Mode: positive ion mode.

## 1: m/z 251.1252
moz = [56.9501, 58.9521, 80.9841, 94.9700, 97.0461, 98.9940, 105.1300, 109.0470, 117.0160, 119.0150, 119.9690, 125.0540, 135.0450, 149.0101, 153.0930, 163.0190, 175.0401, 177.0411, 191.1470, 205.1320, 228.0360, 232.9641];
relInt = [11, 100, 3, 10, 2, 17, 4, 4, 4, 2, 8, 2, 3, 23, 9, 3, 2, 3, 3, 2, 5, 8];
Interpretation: Tentative composition C12H20NaO4+. This ion alone may not settle the call. Some main peaks are unassigned, so the spectrum may be mixed. It comes off at 234 s.

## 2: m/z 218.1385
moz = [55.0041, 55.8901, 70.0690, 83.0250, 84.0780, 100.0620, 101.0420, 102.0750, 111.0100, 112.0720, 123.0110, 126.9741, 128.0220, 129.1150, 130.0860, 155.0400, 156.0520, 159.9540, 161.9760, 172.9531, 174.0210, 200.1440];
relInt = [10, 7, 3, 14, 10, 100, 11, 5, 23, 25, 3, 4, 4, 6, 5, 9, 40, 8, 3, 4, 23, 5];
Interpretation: Tentative composition C10H20NO4+. Some main peaks are unassigned, so the spectrum may be mixed. It comes off at 235 s.

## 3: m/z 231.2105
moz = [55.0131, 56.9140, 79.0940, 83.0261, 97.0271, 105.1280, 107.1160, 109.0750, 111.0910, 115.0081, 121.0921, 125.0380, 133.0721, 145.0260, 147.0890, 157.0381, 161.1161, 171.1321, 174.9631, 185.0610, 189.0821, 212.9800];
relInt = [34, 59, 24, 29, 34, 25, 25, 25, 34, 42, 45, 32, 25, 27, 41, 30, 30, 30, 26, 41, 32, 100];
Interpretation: Formula: undetermined. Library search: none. It comes off at 235 s.

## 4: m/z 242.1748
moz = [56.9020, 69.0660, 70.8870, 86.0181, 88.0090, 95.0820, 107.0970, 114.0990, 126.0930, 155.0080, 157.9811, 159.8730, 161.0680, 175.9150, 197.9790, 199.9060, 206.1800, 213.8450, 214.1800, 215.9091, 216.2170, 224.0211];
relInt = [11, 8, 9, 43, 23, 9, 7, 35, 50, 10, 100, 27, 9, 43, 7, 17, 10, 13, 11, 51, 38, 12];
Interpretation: Tentative composition C13H24NO3+. This scan alone may not settle the call. Some main peaks are unassigned, so the spectrum may be mixed. It comes off at 236 s.

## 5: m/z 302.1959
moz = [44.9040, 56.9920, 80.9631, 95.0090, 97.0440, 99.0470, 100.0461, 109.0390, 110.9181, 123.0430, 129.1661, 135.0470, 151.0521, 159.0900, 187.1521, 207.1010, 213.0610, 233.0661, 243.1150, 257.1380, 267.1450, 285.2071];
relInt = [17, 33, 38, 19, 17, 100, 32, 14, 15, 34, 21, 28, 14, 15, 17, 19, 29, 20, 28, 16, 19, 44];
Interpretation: Tentative composition C15H28NO5+. Some main peaks are unassigned, so the spectrum may be mixed. It comes off at 237 s.

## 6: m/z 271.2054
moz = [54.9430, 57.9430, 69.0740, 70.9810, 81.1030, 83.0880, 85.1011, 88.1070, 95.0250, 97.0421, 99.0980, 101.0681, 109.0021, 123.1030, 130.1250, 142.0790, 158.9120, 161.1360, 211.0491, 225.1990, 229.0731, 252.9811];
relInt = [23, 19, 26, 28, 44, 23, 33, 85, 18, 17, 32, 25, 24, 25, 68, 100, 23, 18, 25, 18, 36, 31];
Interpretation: Precursor loses CH2O2 to 225.1990. Formula: undetermined. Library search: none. It comes off at 238 s.

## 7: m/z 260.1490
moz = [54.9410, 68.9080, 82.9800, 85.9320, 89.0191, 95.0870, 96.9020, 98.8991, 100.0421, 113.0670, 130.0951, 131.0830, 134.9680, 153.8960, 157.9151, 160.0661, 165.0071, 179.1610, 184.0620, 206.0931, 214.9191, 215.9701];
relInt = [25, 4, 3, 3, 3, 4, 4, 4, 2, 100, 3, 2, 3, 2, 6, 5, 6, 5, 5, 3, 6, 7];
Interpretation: Tentative composition C12H22NO5+. This scan alone may not settle the call. It comes off at 238 s.

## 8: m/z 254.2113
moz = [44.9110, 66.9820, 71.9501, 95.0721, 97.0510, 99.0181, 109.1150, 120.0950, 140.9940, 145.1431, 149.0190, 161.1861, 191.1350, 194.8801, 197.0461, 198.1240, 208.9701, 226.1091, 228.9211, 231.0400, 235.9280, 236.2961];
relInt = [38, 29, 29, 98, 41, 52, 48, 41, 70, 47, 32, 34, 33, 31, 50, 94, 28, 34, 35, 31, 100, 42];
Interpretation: Tentative composition C15H28NO2+. It comes off at 239 s.

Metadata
Species: Homo sapiens
MS platform: Orbitrap Eclipse
Run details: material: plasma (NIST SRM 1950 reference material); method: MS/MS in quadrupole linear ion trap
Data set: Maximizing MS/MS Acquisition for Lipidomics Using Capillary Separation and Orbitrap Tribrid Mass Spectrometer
